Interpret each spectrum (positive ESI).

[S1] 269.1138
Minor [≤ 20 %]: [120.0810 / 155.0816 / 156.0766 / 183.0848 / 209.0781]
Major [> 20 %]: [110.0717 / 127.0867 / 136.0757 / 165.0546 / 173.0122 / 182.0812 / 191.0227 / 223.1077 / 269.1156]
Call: Mass differences fit CH2O2 to 223.1077. Assigned ions: 182.0812 C9H12NO3+, 165.0546 C9H9O3+, 136.0757 C8H10NO+, 127.0867 C6H11N2O+. Likely Ser-Tyr, NC(CO)C(=O)NC(Cc1ccc(O)cc1)C(=O)O or a close isomer (C12H16N2O5, [M+H]+). Likely class: Carboxylic acids and derivatives. Confidence 0.83. It comes off at 0.5 min.
Possible structures for C12H16N2O5 [M+H]+ (probability): Ser-Tyr, NC(CO)C(=O)NC(Cc1ccc(O)cc1)C(=O)O, p=0.41; something else, p=0.59

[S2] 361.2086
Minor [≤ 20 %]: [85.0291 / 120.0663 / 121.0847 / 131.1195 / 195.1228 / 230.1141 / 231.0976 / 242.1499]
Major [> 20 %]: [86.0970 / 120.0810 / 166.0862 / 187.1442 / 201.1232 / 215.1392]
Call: Fragments with one fitting formula: 120.0810 C8H10N+, 86.0970 C5H12N+. No formula scored well. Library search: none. It comes off at 0.6 min.

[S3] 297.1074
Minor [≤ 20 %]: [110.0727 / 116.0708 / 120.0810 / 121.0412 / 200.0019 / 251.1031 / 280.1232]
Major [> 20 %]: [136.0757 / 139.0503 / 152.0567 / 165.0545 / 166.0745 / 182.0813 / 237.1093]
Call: Mass differences fit CH2O2 to 251.1031. Best ion formula, uncertain: C13H17N2O6+. This scan alone may not settle the call. Confidence 0.74. It comes off at 0.6 min.

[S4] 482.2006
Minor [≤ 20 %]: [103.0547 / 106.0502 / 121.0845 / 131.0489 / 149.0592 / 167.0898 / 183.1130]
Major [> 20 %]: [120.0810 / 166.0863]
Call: Fragments with one fitting formula: 120.0810 C8H10N+, 106.0502 C3H8NO3+. No formula scored well. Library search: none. It comes off at 0.6 min.

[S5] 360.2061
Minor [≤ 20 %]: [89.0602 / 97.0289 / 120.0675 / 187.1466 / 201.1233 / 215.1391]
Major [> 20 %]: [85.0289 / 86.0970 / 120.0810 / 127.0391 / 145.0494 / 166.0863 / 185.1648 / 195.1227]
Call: Fragments with one fitting formula: 127.0391 C6H7O3+, 120.0810 C8H10N+, 97.0289 C5H5O2+, 89.0602 C4H9O2+, 86.0970 C5H12N+, 85.0289 C4H5O2+. No formula scored well. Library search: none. It comes off at 0.6 min.

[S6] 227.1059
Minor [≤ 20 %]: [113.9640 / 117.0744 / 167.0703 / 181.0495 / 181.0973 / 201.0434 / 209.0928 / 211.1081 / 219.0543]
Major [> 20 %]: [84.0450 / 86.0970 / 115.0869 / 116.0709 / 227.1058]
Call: Fragments with one fitting formula: 86.0970 C5H12N+. Tentative formulas, best first: C7H19N2O4S+, score 0.76. The first would be C7H18N2O4S as [M+H]+. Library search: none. It comes off at 0.6 min.

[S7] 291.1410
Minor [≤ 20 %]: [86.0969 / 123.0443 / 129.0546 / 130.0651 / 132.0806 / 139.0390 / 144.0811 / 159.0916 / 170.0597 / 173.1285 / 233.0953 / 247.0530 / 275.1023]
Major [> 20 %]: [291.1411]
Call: Fragments with one fitting formula: 173.1285 C8H17N2O2+, 132.0806 C9H10N+, 123.0443 C7H7O2+, 86.0969 C5H12N+. No formula scored well. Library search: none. It comes off at 0.7 min.

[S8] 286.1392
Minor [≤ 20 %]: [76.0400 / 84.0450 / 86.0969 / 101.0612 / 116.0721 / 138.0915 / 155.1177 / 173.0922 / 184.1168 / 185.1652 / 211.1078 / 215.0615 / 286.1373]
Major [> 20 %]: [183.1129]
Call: Mass differences fit C2H5NO2 to 211.1078. Assigned ions: 211.1078 C10H15N2O3+, 183.1129 C9H15N2O2+, 84.0450 C4H6NO+. C12H20N3O5+; most likely C12H19N3O5 as [M+H]+. No structure assigned. Confidence 0.73. It comes off at 0.7 min.
Possible structures for C12H21N3O6 [M+H-H2O]+ (probability): Glu-Val-Gly, CC(C)C(NC(=O)C(N)CCC(=O)O)C(=O)NCC(=O)O, p=0.10; something else, p=0.90

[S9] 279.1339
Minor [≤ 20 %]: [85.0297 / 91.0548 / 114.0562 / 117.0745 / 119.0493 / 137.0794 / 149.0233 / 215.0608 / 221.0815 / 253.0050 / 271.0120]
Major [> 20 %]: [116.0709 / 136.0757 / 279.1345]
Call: Likely tyrosyl-proline, NC(Cc1ccc(O)cc1)C(=O)N1CCCC1C(=O)O or a close isomer (C14H18N2O4, [M+H]+). Likely class: Carboxylic acids and derivatives. Confidence 0.76. It comes off at 0.8 min.
Possible structures for C14H18N2O4 [M+H]+ (probability): tyrosyl-proline, NC(Cc1ccc(O)cc1)C(=O)N1CCCC1C(=O)O, p=0.76; something else, p=0.24

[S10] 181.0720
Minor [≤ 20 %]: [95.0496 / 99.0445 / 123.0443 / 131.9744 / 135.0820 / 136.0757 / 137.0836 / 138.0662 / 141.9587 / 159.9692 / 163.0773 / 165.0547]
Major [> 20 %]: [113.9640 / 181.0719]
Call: Mass differences fit HNCO to 138.0662, CO2 to 137.0836. Best ion formula, uncertain: C7H9N4O2+. It comes off at 0.9 min.

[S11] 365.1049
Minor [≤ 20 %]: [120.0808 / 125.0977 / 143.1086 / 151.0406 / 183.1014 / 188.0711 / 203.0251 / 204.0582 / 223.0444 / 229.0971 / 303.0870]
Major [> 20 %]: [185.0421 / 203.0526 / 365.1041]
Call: Mass differences fit C6H10O5 to 203.0526, C6H12O6 to 185.0421. Fragments with one fitting formula: 120.0808 C8H10N+. No formula scored well. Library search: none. It comes off at 1.0 min.

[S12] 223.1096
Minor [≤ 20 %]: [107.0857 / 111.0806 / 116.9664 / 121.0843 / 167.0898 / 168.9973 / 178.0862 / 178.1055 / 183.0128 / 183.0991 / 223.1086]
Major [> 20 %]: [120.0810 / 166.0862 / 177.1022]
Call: Fragment formulas: 177.1022 C10H13N2O+, 166.0862 C9H12NO2+, 120.0810 C8H10N+. [M+H]+ of C11H14N2O3; a weak lead is Glycyl-phenylalanine, NCC(=O)NC(Cc1ccccc1)C(=O)O or something close to it. Confidence 0.52. It comes off at 1.0 min.
Possible structures for C11H14N2O3 [M+H]+ (probability): Glycyl-phenylalanine, NCC(=O)NC(Cc1ccccc1)C(=O)O, p=0.11; something else, p=0.89

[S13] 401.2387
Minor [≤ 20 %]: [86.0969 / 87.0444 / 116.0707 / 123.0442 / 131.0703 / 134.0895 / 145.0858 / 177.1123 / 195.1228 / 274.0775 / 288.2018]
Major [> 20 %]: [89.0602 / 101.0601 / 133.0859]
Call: Fragments with one fitting formula: 145.0858 C7H13O3+, 133.0859 C6H13O3+, 123.0442 C7H7O2+, 116.0707 C5H10NO2+, 101.0601 C5H9O2+, 89.0602 C4H9O2+, 87.0444 C4H7O2+, 86.0969 C5H12N+. Tentative formulas, best first: C18H33N4O6+, score 0.12. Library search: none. It comes off at 1.9 min.

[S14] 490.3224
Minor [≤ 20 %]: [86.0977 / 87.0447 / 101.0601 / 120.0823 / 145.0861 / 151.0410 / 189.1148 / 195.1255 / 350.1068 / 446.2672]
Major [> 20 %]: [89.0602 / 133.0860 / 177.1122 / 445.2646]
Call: Mass differences fit C2H7N to 445.2646. Peaks explained: 445.2646 C19H41O11+, 177.1122 C8H17O4+, 145.0861 C7H13O3+, 133.0860 C6H13O3+, 101.0601 C5H9O2+, 89.0602 C4H9O2+. C21H48NO11+; most likely C21H44O11 as [M+NH4]+. No structure assigned. Confidence 0.89. It comes off at 2.1 min.

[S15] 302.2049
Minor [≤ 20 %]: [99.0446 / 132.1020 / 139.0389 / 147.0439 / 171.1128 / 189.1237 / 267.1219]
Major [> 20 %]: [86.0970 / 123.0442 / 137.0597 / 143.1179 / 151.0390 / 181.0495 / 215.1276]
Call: Fragments with one fitting formula: 132.1020 C6H14NO2+, 99.0446 C5H7O2+, 86.0970 C5H12N+. No formula scored well. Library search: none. It comes off at 2.3 min.

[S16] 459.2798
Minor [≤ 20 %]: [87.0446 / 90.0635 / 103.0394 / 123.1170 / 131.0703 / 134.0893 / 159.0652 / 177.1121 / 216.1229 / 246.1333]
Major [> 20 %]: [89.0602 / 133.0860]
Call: Likely decaethylene glycol, OCCOCCOCCOCCOCCOCCOCCOCCOCCOCCO (C20H42O11, [M+H]+). Likely class: Organooxygen compounds. Confidence 0.89. It comes off at 2.3 min.
Possible structures for C20H42O11 [M+H]+ (probability): decaethylene glycol, OCCOCCOCCOCCOCCOCCOCCOCCOCCOCCO, p=0.89; something else, p=0.11

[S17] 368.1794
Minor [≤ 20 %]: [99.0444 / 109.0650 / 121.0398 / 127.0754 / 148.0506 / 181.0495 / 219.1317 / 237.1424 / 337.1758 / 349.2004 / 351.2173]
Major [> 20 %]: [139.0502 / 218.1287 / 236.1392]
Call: C17H26N3O6+; most likely C17H25N3O6 as [M+H]+. No structure assigned. Likely class: Pyrimidine nucleosides. Confidence 0.89. It comes off at 2.5 min.
Possible structures for C17H25N3O6 [M+H]+ (probability): CCCCCC(O)c1cnc2ccn(C3OC(CO)C(O)C3O)c(=O)n12 (in silico), p=0.15; something else, p=0.85

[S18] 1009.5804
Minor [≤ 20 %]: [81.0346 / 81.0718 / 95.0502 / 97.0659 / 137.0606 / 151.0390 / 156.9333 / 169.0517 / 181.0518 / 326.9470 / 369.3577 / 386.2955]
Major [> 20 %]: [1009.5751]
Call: [M+Na]+ of C44H90O23; best candidate, uncertain: OCCOCCOCCOCCOCCOCCOCCOCCOCCOCCOCCOCCOCCOCCOCCOCCOCCOCCOCCOCCOCCOCCO. Another ion of the same compound would help confirm this. Confidence 0.56. It comes off at 3.0 min.

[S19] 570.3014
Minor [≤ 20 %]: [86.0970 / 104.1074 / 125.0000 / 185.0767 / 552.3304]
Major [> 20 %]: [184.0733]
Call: Fragments with one fitting formula: 104.1074 C5H14NO+, 86.0970 C5H12N+. No formula scored well. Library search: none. It comes off at 3.2 min.

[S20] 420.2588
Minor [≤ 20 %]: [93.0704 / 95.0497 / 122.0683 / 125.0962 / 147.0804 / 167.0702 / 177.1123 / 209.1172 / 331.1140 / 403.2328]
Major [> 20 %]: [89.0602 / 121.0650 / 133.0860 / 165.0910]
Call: Mass differences fit NH3 to 403.2328. Peaks explained: 165.0910 C10H13O2+, 133.0860 C6H13O3+, 121.0650 C8H9O+, 89.0602 C4H9O2+. Likely OCCOCCOCCOCCOCCOCCOCCOc1ccccc1 (C20H34O8, [M+NH4]+). Confidence 0.75. It comes off at 3.4 min.
Possible structures for C20H34O8 [M+NH4]+ (probability): OCCOCCOCCOCCOCCOCCOCCOc1ccccc1, p=0.75; something else, p=0.25

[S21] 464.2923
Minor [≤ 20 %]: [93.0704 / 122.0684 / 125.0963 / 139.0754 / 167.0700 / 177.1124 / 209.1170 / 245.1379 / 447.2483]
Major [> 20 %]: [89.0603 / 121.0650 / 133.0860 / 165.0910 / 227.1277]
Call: Fragments with one fitting formula: 133.0860 C6H13O3+, 121.0650 C8H9O+, 93.0704 C7H9+, 89.0603 C4H9O2+. No formula scored well. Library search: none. It comes off at 3.5 min.

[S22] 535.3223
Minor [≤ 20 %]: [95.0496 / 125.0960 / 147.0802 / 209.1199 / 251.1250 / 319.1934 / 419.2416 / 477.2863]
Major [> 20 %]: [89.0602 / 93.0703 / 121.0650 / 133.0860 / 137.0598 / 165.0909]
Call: Fragments with one fitting formula: 133.0860 C6H13O3+, 121.0650 C8H9O+, 95.0496 C6H7O+, 93.0703 C7H9+, 89.0602 C4H9O2+. No formula scored well. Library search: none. It comes off at 3.6 min.

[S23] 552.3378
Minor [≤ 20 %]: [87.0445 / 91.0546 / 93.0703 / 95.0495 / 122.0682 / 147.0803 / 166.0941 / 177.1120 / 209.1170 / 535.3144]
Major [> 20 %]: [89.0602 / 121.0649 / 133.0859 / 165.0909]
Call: Peaks explained: 121.0649 C8H9O+, 89.0602 C4H9O2+. Likely OCCOCCOCCOCCOCCOCCOCCOCCOCCOCCOc1ccccc1 (C26H46O11, [M+NH4]+). Likely class: Phenol ethers. Confidence 0.73. It comes off at 3.6 min.
Possible structures for C26H46O11 [M+NH4]+ (probability): OCCOCCOCCOCCOCCOCCOCCOCCOCCOCCOc1ccccc1, p=0.73; something else, p=0.27

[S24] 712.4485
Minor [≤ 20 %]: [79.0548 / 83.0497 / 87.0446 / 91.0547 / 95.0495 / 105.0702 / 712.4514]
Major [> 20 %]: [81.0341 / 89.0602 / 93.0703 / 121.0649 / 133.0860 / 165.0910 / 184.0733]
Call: Fragments with one fitting formula: 133.0860 C6H13O3+, 121.0649 C8H9O+, 95.0495 C6H7O+, 93.0703 C7H9+, 91.0547 C7H7+, 89.0602 C4H9O2+, 81.0341 C5H5O+, 79.0548 C6H7+. Tentative formulas, best first: C34H66NO14+, score 0.54. The first would be C34H62O14 as [M+NH4]+. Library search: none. It comes off at 3.7 min.

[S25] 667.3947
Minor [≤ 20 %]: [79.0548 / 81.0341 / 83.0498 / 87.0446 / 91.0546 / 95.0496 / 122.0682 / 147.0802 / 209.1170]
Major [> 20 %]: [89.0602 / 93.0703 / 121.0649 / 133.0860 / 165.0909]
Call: Fragments with one fitting formula: 133.0860 C6H13O3+, 121.0649 C8H9O+, 95.0496 C6H7O+, 93.0703 C7H9+, 91.0546 C7H7+, 89.0602 C4H9O2+, 87.0446 C4H7O2+, 81.0341 C5H5O+. Tentative formulas, best first: C38H55N2O8+, score 0.24. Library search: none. It comes off at 3.7 min.

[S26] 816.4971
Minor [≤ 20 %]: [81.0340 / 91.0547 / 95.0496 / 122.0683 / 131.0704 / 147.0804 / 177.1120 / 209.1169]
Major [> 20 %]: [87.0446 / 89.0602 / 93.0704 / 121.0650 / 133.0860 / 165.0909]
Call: Main product ions: 121.0650 C8H9O+, 89.0602 C4H9O2+. C38H74NO17+; most likely C38H70O17 as [M+NH4]+. No structure assigned. Confidence 0.75. It comes off at 3.8 min.
Possible structures for C38H70O17 [M+NH4]+ (probability): OCCOCCOCCOCCOCCOCCOCCOCCOCCOCCOCCOCCOCCOCCOCCOCCOc1ccccc1 (in silico), p=0.21; something else, p=0.79

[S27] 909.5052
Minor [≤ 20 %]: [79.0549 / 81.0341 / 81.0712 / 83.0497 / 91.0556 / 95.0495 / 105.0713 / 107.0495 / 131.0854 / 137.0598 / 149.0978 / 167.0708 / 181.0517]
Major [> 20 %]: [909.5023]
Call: [M+Na]+ of C42H78O19; best candidate, uncertain: OCCOCCOCCOCCOCCOCCOCCOCCOCCOCCOCCOCCOCCOCCOCCOCCOCCOCCOc1ccccc1. Another ion of the same compound would help confirm this. Confidence 0.51. It comes off at 3.8 min.

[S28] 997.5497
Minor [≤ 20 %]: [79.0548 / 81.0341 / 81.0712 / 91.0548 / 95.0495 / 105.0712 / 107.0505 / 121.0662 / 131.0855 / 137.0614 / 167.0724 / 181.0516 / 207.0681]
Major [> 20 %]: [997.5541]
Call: Fragments with one fitting formula: 131.0855 C10H11+, 95.0495 C6H7O+, 91.0548 C7H7+, 81.0341 C5H5O+, 79.0548 C6H7+. No formula scored well. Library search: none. It comes off at 3.9 min.

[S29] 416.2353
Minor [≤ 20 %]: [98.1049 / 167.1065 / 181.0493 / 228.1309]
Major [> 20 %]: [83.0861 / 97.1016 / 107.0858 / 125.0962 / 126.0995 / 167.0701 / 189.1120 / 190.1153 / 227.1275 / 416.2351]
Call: Best ion formula, uncertain: C21H35O8+. The selected precursor is its M+1 isotope peak. Confidence 0.78. It comes off at 4.0 min.

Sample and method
Listed for the study as a whole: Homo sapiens, environmental samples
MS platform: Orbitrap (Q-Exactive)
Study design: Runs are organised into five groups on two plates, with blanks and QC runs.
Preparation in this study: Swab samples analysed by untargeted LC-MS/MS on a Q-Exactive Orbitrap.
Sample metadata: material: swab
